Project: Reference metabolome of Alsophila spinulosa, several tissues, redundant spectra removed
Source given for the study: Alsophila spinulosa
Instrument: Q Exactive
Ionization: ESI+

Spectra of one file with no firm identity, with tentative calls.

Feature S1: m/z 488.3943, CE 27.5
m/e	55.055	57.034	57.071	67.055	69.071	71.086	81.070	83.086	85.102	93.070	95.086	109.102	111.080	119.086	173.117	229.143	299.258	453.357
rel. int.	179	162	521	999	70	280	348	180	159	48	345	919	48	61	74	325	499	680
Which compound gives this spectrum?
Best ion formula, uncertain: C27H54NO6+.
Peak formulas, by exact mass: 55.055 = C4H7+; 57.034 = C3H5O+; 57.071 = C4H9+; 67.055 = C5H7+; 69.071 = C5H9+; 71.086 = C5H11+; 81.070 = C6H9+; 83.086 = C6H11+; 85.102 = C6H13+; 93.070 = C7H9+; 95.086 = C7H11+; 109.102 = C8H13+; 111.080 = C7H11O+; 119.086 = C9H11+; 173.117 = C9H17O3+; 229.143 = C12H21O4+; 299.258 = C18H35O3+; 453.357 = C27H49O5+ (H2O + NH3 lost)

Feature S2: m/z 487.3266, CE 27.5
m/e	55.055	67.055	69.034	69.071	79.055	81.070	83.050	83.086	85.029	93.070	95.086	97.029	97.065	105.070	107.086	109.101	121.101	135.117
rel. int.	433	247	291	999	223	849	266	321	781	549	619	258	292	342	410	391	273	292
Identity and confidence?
Best ion formula, uncertain: C26H47O8+. Estimated probability 0.63.
Peak formulas, by exact mass: 55.055 = C4H7+; 67.055 = C5H7+; 69.034 = C4H5O+; 69.071 = C5H9+; 79.055 = C6H7+; 81.070 = C6H9+; 83.050 = C5H7O+; 83.086 = C6H11+; 85.029 = C4H5O2+; 93.070 = C7H9+; 95.086 = C7H11+; 97.029 = C5H5O2+; 97.065 = C6H9O+; 105.070 = C8H9+; 107.086 = C8H11+; 109.101 = C8H13+; 121.101 = C9H13+; 135.117 = C10H15+

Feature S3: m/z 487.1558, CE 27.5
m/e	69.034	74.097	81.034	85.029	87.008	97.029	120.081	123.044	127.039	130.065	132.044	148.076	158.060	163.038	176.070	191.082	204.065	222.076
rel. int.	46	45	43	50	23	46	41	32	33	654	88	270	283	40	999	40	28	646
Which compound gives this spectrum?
Best ion formula, uncertain: C20H27N2O12+. Estimated probability 0.80.
Peak formulas, by exact mass: 69.034 = C4H5O+; 74.097 = C4H12N+; 81.034 = C5H5O+; 85.029 = C4H5O2+; 97.029 = C5H5O2+; 120.081 = C8H10N+; 130.065 = C9H8N+; 132.044 = C8H6NO+; 148.076 = C9H10NO+; 158.060 = C10H8NO+; 163.038 = C9H7O3+; 176.070 = C10H10NO2+; 191.082 = C10H11N2O2+; 222.076 = C11H12NO4+

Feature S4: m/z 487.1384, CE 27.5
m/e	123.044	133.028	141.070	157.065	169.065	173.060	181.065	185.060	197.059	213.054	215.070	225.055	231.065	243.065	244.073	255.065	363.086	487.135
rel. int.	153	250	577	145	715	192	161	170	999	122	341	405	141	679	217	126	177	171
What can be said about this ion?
[M+H]+ of C28H22O8; a weak lead is cassigarol E, Oc1cc(O)cc(C=Cc2ccc3c(c2)OC(c2ccc(O)c(O)c2)C(c2cc(O)cc(O)c2)O3)c1 or something close to it. Estimated probability 0.51.
Candidates for C28H22O8 [M+H]+, with the chance of each: 0.18 cassigarol E, Oc1cc(O)cc(C=Cc2ccc3c(c2)OC(c2ccc(O)c(O)c2)C(c2cc(O)cc(O)c2)O3)c1; 0.10 Maackin, Oc1cc(O)cc(C=Cc2ccc3c(c2)OC(c2cc(O)cc(O)c2)C(c2ccc(O)c(O)c2)O3)c1; 0.72 none of these
Peak formulas, by exact mass: 123.044 = C7H7O2+; 133.028 = C8H5O2+; 141.070 = C11H9+; 157.065 = C11H9O+; 169.065 = C12H9O+; 173.060 = C11H9O2+; 181.065 = C13H9O+; 185.060 = C12H9O2+; 197.059 = C13H9O2+; 213.054 = C13H9O3+; 215.070 = C13H11O3+; 225.055 = C14H9O3+; 231.065 = C13H11O4+; 243.065 = C14H11O4+; 244.073 = C14H12O4+•; 255.065 = C15H11O4+; 363.086 = C21H15O6+; 487.135 = C28H23O8+ precursor

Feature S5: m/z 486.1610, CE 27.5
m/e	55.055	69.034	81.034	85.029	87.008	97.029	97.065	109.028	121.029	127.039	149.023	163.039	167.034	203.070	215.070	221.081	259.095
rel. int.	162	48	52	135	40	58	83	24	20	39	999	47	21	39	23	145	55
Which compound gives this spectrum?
Ranked ion formulas (unconfirmed): C21H28NO12+ (85% of fragment height). If right, neutral C21H24O12, [M+NH4]+. Assuming C21H28NO12+: assigned ions: 221.081 C12H13O4+, 163.039 C9H7O3+, 149.023 C8H5O3+, 97.065 C6H9O+, 97.029 C5H5O2+, 87.008 C3H3O3+, 85.029 C4H5O2+, 81.034 C5H5O+, 69.034 C4H5O+, 55.055 C4H7+.

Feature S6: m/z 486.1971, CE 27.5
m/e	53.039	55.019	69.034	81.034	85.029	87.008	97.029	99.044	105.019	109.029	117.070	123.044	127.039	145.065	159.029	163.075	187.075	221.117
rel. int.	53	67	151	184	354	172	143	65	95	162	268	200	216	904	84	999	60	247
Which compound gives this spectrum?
Ion C22H32NO11+, likely [M+NH4]+ of C22H28O11; structure open. Estimated probability 0.76.
Candidates for C22H28O11 [M+NH4]+, with the chance of each: 0.21 OCC1OC(OC2C(CO)OC(Oc3ccc4ccccc4c3)C(O)C2O)C(O)C(O)C1O; 0.79 none of these
Peak formulas, by exact mass: 53.039 = C4H5+; 55.019 = C3H3O+; 69.034 = C4H5O+; 81.034 = C5H5O+; 85.029 = C4H5O2+; 87.008 = C3H3O3+; 97.029 = C5H5O2+; 99.044 = C5H7O2+; 105.019 = C3H5O4+; 109.029 = C6H5O2+; 117.070 = C9H9+; 123.044 = C7H7O2+; 127.039 = C6H7O3+; 145.065 = C10H9O+; 159.029 = C6H7O5+; 163.075 = C10H11O2+; 187.075 = C12H11O2+; 221.117 = C13H17O3+

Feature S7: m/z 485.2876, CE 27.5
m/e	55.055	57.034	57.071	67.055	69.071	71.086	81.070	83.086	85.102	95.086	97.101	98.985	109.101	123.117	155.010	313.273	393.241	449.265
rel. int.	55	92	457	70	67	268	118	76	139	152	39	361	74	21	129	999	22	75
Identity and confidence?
A weak lead: LPG 16:0, C22H45O9P, [M+H]+. Estimated probability 0.67.
Peak formulas, by exact mass: 55.055 = C4H7+; 57.034 = C3H5O+; 57.071 = C4H9+; 67.055 = C5H7+; 69.071 = C5H9+; 71.086 = C5H11+; 81.070 = C6H9+; 83.086 = C6H11+; 85.102 = C6H13+; 95.086 = C7H11+; 98.985 = H4O4P+; 109.101 = C8H13+; 155.010 = C3H8O5P+; 313.273 = C19H37O3+; 449.265 = C22H42O7P+ (2 H2O lost)

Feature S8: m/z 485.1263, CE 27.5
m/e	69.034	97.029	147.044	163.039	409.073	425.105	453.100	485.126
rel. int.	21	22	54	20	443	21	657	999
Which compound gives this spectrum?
Ranked ion formulas (unconfirmed): C19H26NaO13+ (91% of fragment height); C25H25O8S+ (91% of fragment height). If right, neutral C19H26O13, [M+Na]+. Assuming C19H26NaO13+: fragments: 453.100 C18H22NaO12+, 409.073 C16H18NaO11+, 147.044 C9H7O2+. Neutral losses: CH4O to 453.100.

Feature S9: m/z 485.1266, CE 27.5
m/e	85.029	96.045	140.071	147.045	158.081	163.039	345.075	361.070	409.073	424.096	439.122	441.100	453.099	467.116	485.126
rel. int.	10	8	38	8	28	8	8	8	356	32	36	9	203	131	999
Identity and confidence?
Ranked ion formulas (unconfirmed): C28H22ClN2O4+ (90% of fragment height). Neutral losses: H2O to 467.116, CH2O2 to 439.122. Fragments with one fitting formula: 158.081 C7H12NO3+, 140.071 C7H10NO2+.

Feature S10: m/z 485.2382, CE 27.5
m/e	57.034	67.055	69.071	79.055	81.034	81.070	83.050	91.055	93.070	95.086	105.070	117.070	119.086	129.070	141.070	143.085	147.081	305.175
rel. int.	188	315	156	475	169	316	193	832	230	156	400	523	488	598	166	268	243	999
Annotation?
Best ion formula, uncertain: C24H37O10+. Estimated probability 0.86.
Peak formulas, by exact mass: 57.034 = C3H5O+; 67.055 = C5H7+; 69.071 = C5H9+; 79.055 = C6H7+; 81.034 = C5H5O+; 81.070 = C6H9+; 83.050 = C5H7O+; 91.055 = C7H7+; 93.070 = C7H9+; 95.086 = C7H11+; 105.070 = C8H9+; 117.070 = C9H9+; 119.086 = C9H11+; 129.070 = C10H9+; 141.070 = C11H9+; 143.085 = C11H11+; 147.081 = C10H11O+; 305.175 = C18H25O4+

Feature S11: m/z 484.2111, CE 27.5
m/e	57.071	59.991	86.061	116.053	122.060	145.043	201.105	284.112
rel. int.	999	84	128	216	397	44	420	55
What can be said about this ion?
Fragments with one fitting formula: 122.060 C7H8NO+, 86.061 C4H8NO+.

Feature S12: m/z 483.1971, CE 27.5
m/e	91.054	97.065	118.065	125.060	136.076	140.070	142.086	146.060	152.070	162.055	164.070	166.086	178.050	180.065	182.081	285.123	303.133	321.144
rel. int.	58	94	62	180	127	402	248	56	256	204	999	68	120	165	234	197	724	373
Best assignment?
Ion C22H31N2O10+, likely [M+H]+ of C22H30N2O10; structure open. Class: Pyridines and derivatives. Estimated probability 0.85.
Peak formulas, by exact mass: 91.054 = C7H7+; 97.065 = C6H9O+; 118.065 = C8H8N+; 125.060 = C7H9O2+; 136.076 = C8H10NO+; 140.070 = C7H10NO2+; 142.086 = C7H12NO2+; 146.060 = C9H8NO+; 152.070 = C8H10NO2+; 162.055 = C9H8NO2+; 164.070 = C9H10NO2+; 166.086 = C9H12NO2+; 178.050 = C9H8NO3+; 180.065 = C9H10NO3+; 182.081 = C9H12NO3+; 285.123 = C16H17N2O3+; 303.133 = C16H19N2O4+; 321.144 = C16H21N2O5+

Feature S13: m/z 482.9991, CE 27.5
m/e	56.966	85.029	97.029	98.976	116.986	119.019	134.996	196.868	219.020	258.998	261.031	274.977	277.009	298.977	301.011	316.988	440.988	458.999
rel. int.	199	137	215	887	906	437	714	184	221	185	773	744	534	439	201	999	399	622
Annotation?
Neutral losses: C2H2O to 440.988. Fragments with one fitting formula: 97.029 C5H5O2+, 85.029 C4H5O2+.

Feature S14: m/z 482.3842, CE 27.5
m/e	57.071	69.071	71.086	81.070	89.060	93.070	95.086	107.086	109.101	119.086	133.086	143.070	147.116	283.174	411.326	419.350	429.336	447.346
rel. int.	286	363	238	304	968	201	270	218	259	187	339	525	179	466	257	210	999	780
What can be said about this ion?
Best ion formula, uncertain: C28H52NO5+. Estimated probability 0.56.
Peak formulas, by exact mass: 57.071 = C4H9+; 69.071 = C5H9+; 71.086 = C5H11+; 81.070 = C6H9+; 93.070 = C7H9+; 95.086 = C7H11+; 107.086 = C8H11+; 109.101 = C8H13+; 119.086 = C9H11+; 143.070 = C7H11O3+; 147.116 = C11H15+; 411.326 = C28H43O2+ (H9NO3 lost); 429.336 = C28H45O3+ (2 H2O + NH3 lost); 447.346 = C28H47O4+ (H2O + NH3 lost)

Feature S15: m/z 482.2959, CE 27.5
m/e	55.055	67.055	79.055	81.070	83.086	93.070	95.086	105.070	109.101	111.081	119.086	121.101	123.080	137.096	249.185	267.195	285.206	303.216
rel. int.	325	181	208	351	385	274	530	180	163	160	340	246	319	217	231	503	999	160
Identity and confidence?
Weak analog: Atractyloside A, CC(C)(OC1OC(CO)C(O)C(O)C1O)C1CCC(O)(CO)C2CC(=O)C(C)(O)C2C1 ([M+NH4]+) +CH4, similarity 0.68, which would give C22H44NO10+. Ranked ion formulas (unconfirmed): C22H44NO10+ (84% of fragment height). If right, neutral C22H40O10, [M+NH4]+. Assuming C22H44NO10+: fragment formulas: 303.216 C16H31O5+, 285.206 C16H29O4+, 249.185 C16H25O2+, 137.096 C9H13O+, 123.080 C8H11O+, 121.101 C9H13+, 119.086 C9H11+, 111.081 C7H11O+, 109.101 C8H13+, 105.070 C8H9+, 95.086 C7H11+, 93.070 C7H9+, 83.086 C6H11+, 81.070 C6H9+, 79.055 C6H7+, 67.055 C5H7+, 55.055 C4H7+.

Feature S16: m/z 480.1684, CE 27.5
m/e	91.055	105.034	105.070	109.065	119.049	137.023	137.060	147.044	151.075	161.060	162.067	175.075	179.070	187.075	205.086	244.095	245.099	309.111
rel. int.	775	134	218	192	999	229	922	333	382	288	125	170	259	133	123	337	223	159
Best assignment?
Best ion formula, uncertain: C23H30NO8S+. Estimated probability 0.79.
Peak formulas, by exact mass: 91.055 = C7H7+; 105.034 = C7H5O+; 105.070 = C8H9+; 109.065 = C7H9O+; 119.049 = C8H7O+; 137.023 = C7H5O3+; 137.060 = C8H9O2+; 147.044 = C9H7O2+; 151.075 = C9H11O2+; 161.060 = C10H9O2+; 162.067 = C10H10O2+•; 175.075 = C11H11O2+; 179.070 = C10H11O3+; 187.075 = C12H11O2+; 205.086 = C12H13O3+; 244.095 = C11H16O6+•

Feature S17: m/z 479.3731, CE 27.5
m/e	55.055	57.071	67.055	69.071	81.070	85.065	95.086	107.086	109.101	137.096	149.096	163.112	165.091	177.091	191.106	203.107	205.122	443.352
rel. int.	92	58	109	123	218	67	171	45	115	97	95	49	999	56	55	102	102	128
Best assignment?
[M+H]+ of C29H50O5; a weak lead is Cc1c(C)c2c(c(C)c1O)CCC(C)(CCCC(C)CCCC(C)(O)CCC(O)C(C)(C)O)O2 or something close to it. Class: Prenol lipids. Estimated probability 0.51.
Candidates for C29H50O5 [M+H]+, with the chance of each: 0.12 Cc1c(C)c2c(c(C)c1O)CCC(C)(CCCC(C)CCCC(C)(O)CCC(O)C(C)(C)O)O2; 0.06 CCC(O)C(O)CCC(C)(O)CCCC(C)CCCC1(C)CCc2c(C)c(O)c(C)c(C)c2O1; 0.04 Cc1c(C)c2c(c(C)c1O)CCC(C)(CCCC(CO)CCCC(CO)CCCC(C)CO)O2; 0.78 none of these
Peak formulas, by exact mass: 55.055 = C4H7+; 57.071 = C4H9+; 67.055 = C5H7+; 69.071 = C5H9+; 81.070 = C6H9+; 85.065 = C5H9O+; 95.086 = C7H11+; 107.086 = C8H11+; 109.101 = C8H13+; 137.096 = C9H13O+; 149.096 = C10H13O+; 163.112 = C11H15O+; 165.091 = C10H13O2+; 177.091 = C11H13O2+; 191.106 = C12H15O2+; 203.107 = C13H15O2+; 205.122 = C13H17O2+; 443.352 = C29H47O3+ (2 H2O lost)

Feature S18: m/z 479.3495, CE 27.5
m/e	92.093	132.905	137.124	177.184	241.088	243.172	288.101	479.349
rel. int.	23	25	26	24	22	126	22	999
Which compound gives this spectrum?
Best ion formula, uncertain: C30H48NaO3+.

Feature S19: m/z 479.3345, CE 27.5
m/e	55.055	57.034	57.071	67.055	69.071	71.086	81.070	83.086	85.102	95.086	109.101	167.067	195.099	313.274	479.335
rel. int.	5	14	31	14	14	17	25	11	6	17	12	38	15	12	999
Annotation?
Best ion formula, uncertain: C26H48NaO6+.
Peak formulas, by exact mass: 55.055 = C4H7+; 57.034 = C3H5O+; 57.071 = C4H9+; 67.055 = C5H7+; 69.071 = C5H9+; 71.086 = C5H11+; 81.070 = C6H9+; 83.086 = C6H11+; 85.102 = C6H13+; 95.086 = C7H11+; 109.101 = C8H13+; 167.067 = C7H12NaO3+; 195.099 = C9H16NaO3+; 313.274 = C19H37O3+; 479.335 = C26H48NaO6+ precursor

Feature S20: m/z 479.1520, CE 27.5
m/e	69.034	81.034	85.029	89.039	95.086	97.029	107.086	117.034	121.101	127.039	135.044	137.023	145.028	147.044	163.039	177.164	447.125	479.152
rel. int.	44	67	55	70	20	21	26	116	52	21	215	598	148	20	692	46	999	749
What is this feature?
Best ion formula, uncertain: C21H28NaO11+. Estimated probability 0.63.
Peak formulas, by exact mass: 69.034 = C4H5O+; 81.034 = C5H5O+; 85.029 = C4H5O2+; 89.039 = C7H5+; 117.034 = C8H5O+; 121.101 = C9H13+; 135.044 = C8H7O2+; 137.023 = C7H5O3+; 145.028 = C9H5O2+; 163.039 = C9H7O3+; 177.164 = C13H21+; 447.125 = C20H24NaO10+ (CH4O lost); 479.152 = C21H28NaO11+ precursor

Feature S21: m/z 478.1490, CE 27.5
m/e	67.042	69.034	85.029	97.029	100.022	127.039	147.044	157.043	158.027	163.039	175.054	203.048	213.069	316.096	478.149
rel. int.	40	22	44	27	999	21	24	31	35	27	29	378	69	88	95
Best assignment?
Ranked ion formulas (unconfirmed): C18H28N3O10S+ (92% of fragment height). Assuming C18H28N3O10S+: fragments: 316.096 C12H18N3O5S+, 100.022 C4H6NS+, 85.029 C4H5O2+.

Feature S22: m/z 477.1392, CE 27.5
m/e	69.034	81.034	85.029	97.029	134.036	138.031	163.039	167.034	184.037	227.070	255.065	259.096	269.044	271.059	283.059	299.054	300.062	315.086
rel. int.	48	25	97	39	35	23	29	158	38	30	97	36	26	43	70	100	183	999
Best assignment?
[M+H]+ of C23H24O11; a weak lead is COc1ccc(-c2coc3cc(OC4OC(CO)C(O)C(O)C4O)c(OC)cc3c2=O)cc1O or something close to it. Class: Isoflavonoids. Estimated probability 0.50.
Peak formulas, by exact mass: 69.034 = C4H5O+; 85.029 = C4H5O2+; 167.034 = C8H7O4+; 255.065 = C15H11O4+; 271.059 = C15H11O5+; 283.059 = C16H11O5+; 299.054 = C16H11O6+; 300.062 = C16H12O6+•; 315.086 = C17H15O6+

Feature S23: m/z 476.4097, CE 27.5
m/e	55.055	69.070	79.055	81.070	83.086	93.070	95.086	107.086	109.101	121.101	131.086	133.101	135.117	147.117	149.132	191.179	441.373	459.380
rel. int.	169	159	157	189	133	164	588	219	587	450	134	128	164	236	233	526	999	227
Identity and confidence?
Best ion formula, uncertain: C30H54NO3+. The call may need more than this one scan. Estimated probability 0.76.
Peak formulas, by exact mass: 55.055 = C4H7+; 69.070 = C5H9+; 79.055 = C6H7+; 81.070 = C6H9+; 83.086 = C6H11+; 93.070 = C7H9+; 95.086 = C7H11+; 107.086 = C8H11+; 109.101 = C8H13+; 121.101 = C9H13+; 131.086 = C10H11+; 133.101 = C10H13+; 135.117 = C10H15+; 147.117 = C11H15+; 149.132 = C11H17+; 191.179 = C14H23+; 441.373 = C30H49O2+ (H2O + NH3 lost)

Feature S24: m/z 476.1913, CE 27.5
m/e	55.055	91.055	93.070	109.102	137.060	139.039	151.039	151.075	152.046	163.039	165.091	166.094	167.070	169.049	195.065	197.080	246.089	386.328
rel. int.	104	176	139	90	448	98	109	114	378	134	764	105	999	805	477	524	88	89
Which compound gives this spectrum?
Best ion formula, uncertain: C24H30NO9+. Estimated probability 0.57.
Peak formulas, by exact mass: 55.055 = C4H7+; 91.055 = C7H7+; 93.070 = C7H9+; 109.102 = C8H13+; 137.060 = C8H9O2+; 139.039 = C7H7O3+; 151.039 = C8H7O3+; 151.075 = C9H11O2+; 152.046 = C8H8O3+•; 163.039 = C9H7O3+; 165.091 = C10H13O2+; 167.070 = C9H11O3+; 169.049 = C8H9O4+; 195.065 = C10H11O4+; 197.080 = C10H13O4+

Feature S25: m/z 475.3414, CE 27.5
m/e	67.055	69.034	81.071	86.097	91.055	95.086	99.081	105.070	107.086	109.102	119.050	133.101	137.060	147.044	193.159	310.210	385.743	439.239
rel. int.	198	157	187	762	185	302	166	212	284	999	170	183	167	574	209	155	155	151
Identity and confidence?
Fragments with one fitting formula: 133.101 C10H13+, 109.102 C8H13+, 107.086 C8H11+, 105.070 C8H9+, 99.081 C6H11O+, 95.086 C7H11+, 91.055 C7H7+, 86.097 C5H12N+, 69.034 C4H5O+. Often a marker: 91.055 (benzyl or tropylium), 86.097 (leucine or isoleucine immonium); isomers are possible.
